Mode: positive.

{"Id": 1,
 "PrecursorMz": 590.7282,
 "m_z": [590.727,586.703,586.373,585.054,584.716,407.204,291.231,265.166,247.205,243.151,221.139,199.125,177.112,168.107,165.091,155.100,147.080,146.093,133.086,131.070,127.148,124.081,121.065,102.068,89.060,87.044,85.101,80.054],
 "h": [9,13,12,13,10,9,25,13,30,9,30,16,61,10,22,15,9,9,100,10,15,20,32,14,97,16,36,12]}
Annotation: Fragments with one fitting formula: 127.148 C9H19+, 121.065 C8H9O+, 89.060 C4H9O2+, 87.044 C4H7O2+, 85.101 C6H13+. Retention time: 6.2 min.

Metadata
Organism: Homo sapiens
Mass spectrometer: maXis
Study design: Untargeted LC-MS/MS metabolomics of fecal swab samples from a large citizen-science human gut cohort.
Material: feces
Extract: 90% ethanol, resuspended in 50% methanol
Clinical group: healthy
Project: AmericanGut3K dataset
